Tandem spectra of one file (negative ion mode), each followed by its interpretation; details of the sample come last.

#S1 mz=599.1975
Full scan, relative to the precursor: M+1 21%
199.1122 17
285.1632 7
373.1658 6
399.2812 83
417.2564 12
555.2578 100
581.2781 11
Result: Tentative composition C27H35O15-. This scan alone may not settle the call. Much of the strong signal is not assigned to this ion. Observed at 51.2 min. CE 35.

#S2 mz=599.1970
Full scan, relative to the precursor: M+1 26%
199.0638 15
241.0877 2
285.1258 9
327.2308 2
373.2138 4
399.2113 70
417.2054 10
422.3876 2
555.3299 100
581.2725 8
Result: Tentative composition C27H35O15-. This scan alone may not settle the call. Much of the strong signal is not assigned to this ion. Observed at 51.1 min. CE 35.

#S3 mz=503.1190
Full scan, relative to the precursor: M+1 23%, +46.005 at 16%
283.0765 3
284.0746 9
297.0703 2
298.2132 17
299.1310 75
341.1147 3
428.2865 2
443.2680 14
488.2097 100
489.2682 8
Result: Ion formula C24H23O12-; adduct and structure open. This scan alone may not settle the call. Much of the strong signal is not assigned to this ion. Observed at 51.3 min. CE 35.

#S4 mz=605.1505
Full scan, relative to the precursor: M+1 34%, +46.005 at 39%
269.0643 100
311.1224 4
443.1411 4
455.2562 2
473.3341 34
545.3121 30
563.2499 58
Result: Ion formula C28H29O15-; adduct and structure open. This scan alone may not settle the call. Much of the strong signal is not assigned to this ion. Observed at 51.4 min. CE 35.

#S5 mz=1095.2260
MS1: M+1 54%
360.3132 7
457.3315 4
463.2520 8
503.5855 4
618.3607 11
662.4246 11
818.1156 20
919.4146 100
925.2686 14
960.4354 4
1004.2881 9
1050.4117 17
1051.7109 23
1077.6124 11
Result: Tentative composition C50H47O28-. Much of the strong signal is not assigned to this ion. Observed at 51.3 min. CE 35.

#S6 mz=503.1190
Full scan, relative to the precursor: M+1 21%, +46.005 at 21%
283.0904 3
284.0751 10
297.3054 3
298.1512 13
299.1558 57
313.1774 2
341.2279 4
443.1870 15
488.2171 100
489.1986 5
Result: Ion formula C24H23O12-; adduct and structure open. This scan alone may not settle the call. Much of the strong signal is not assigned to this ion. Observed at 51.3 min. CE 35.

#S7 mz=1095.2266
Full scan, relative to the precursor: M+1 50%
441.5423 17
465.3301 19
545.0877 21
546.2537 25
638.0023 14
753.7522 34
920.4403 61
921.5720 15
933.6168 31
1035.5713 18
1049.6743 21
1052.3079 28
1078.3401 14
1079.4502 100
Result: Tentative composition C50H47O28-. Another ion of the same compound would help confirm this. Much of the strong signal is not assigned to this ion. Observed at 50.8 min. CE 35.

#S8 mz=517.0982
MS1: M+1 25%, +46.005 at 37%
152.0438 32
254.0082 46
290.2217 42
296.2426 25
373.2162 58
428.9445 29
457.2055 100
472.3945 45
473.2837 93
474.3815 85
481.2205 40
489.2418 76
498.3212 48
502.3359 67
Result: Tentative composition C24H21O13-. Much of the strong signal is not assigned to this ion. Observed at 50.5 min. CE 35.

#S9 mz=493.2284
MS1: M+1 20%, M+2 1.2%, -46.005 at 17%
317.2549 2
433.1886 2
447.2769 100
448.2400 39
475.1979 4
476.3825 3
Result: Tentative composition C22H37O12-. This scan alone may not settle the call. Much of the strong signal is not assigned to this ion. Observed at 51.4 min. CE 35.

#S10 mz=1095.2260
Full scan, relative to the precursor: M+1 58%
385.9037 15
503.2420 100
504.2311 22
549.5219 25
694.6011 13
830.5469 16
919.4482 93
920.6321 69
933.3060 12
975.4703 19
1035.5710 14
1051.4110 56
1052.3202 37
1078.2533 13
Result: Tentative composition C50H47O28-. Much of the strong signal is not assigned to this ion. Observed at 50.7 min. CE 35.

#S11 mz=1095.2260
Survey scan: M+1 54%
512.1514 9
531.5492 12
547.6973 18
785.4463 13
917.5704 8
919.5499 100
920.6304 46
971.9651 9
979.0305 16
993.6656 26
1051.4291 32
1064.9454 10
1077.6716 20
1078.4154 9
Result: Tentative composition C50H47O28-. Much of the strong signal is not assigned to this ion. Observed at 51.3 min. CE 35.

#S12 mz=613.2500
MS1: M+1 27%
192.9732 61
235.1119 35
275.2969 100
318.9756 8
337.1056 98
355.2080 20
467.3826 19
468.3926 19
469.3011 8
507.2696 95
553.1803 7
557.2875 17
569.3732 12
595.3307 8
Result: Tentative composition C29H41O14-. This scan alone may not settle the call. Much of the strong signal is not assigned to this ion. Observed at 50.8 min. CE 35.

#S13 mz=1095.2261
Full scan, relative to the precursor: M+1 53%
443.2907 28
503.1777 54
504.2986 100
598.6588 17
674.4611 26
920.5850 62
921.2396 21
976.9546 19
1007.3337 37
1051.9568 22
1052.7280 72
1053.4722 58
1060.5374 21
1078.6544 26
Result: Tentative composition C50H47O28-. Much of the strong signal is not assigned to this ion. Observed at 50.8 min. CE 35.

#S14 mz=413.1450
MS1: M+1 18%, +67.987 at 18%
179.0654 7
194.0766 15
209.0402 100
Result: Tentative composition C19H25O10-. This scan alone may not settle the call. Observed at 51.3 min. CE 35.

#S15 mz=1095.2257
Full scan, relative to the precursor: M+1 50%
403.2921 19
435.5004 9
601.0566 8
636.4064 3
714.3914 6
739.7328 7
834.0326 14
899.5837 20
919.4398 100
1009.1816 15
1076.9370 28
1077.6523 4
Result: Tentative composition C50H47O28-. Another ion of the same compound would help confirm this. Much of the strong signal is not assigned to this ion. Observed at 50.7 min. CE 35.

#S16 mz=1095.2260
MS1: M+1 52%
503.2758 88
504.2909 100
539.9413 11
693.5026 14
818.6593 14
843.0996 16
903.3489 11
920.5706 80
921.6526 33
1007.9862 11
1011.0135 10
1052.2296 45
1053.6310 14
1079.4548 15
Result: Tentative composition C50H47O28-. Much of the strong signal is not assigned to this ion. Observed at 50.7 min. CE 35.

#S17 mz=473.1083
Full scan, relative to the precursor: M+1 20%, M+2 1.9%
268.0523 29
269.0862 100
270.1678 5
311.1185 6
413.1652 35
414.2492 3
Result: Ion formula C23H21O11-; adduct and structure open. This scan alone may not settle the call. Observed at 50.6 min. CE 35.

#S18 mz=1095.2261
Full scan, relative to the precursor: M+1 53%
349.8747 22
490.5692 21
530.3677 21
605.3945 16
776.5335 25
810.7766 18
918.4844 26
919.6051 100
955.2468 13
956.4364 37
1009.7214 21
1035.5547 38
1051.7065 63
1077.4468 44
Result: Tentative composition C50H47O28-. Another ion of the same compound would help confirm this. Much of the strong signal is not assigned to this ion. Observed at 50.6 min. CE 35.

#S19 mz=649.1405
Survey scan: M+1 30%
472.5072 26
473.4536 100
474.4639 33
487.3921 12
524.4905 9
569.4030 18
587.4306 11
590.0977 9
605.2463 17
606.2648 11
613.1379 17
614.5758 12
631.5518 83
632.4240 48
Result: Tentative composition C29H29O17-. Much of the strong signal is not assigned to this ion. Observed at 51.2 min. CE 35.

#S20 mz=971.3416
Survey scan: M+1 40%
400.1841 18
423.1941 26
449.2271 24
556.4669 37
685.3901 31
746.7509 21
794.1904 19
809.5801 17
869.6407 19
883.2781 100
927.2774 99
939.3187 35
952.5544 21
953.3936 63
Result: Losses from the precursor: CH4O to 939.3187. No confident formula. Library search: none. Observed at 51.2 min. CE 35.

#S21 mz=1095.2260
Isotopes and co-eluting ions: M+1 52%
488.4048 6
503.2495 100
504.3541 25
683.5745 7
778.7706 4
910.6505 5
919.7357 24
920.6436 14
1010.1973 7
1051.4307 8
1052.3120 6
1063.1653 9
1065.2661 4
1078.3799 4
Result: Tentative composition C50H47O28-. Observed at 50.7 min. CE 35.

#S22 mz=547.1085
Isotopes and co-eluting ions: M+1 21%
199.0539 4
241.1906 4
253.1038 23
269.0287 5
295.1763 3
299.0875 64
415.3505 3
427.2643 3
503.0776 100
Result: Ion formula C25H23O14-; adduct and structure open. This scan alone may not settle the call. Much of the strong signal is not assigned to this ion. Observed at 51.2 min. CE 35.

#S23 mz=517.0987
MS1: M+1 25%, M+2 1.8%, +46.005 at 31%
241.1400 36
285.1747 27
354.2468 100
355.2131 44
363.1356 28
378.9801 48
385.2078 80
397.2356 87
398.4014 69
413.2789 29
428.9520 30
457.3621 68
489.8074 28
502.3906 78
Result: Tentative composition C24H21O13-. Much of the strong signal is not assigned to this ion. Observed at 50.5 min. CE 35.

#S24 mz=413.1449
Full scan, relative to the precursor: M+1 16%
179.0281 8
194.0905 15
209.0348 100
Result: Tentative composition C19H25O10-. This scan alone may not settle the call. Much of the strong signal is not assigned to this ion. Observed at 51.3 min. CE 35.

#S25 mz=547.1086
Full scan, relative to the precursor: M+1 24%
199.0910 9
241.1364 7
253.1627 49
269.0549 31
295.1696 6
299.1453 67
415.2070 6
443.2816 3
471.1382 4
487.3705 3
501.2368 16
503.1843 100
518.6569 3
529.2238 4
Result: Ion formula C25H23O14-; adduct and structure open. This scan alone may not settle the call. Much of the strong signal is not assigned to this ion. Observed at 51.3 min. CE 35.

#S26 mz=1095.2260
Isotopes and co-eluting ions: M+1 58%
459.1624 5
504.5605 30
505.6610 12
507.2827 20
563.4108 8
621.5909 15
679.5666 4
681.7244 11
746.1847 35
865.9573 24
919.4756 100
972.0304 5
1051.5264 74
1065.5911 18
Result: Tentative composition C50H47O28-. Another ion of the same compound would help confirm this. Much of the strong signal is not assigned to this ion. Observed at 50.7 min. CE 35.

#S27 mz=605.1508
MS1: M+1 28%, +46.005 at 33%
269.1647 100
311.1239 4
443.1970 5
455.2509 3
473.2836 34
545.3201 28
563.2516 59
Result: Ion formula C28H29O15-; adduct and structure open. This scan alone may not settle the call. Much of the strong signal is not assigned to this ion. Observed at 51.4 min. CE 35.

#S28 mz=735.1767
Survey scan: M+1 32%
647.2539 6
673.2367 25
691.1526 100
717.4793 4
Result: Candidate ion formulas, none certain: C33H35O19- 0.57. Top candidate: [M-H]- of C33H36O19. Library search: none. Observed at 50.6 min. CE 35.

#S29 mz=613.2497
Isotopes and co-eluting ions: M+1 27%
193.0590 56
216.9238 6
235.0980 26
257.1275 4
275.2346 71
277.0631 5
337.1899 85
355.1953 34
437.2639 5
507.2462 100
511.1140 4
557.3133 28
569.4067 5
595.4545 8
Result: Tentative composition C29H41O14-. This scan alone may not settle the call. Observed at 50.9 min. CE 35.

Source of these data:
Listed for the study as a whole: Petroselinum crispum, blank sample
Instrument: LTQ-FT (Thermo Fisher Scientific)
Run details: tissue: shoot; cultivar: Paramount; treatment: cultivation shelf grown, 34S labeled; organism: Petroselinum crispum
Data set: LC-MS analysis of parsley
Accession: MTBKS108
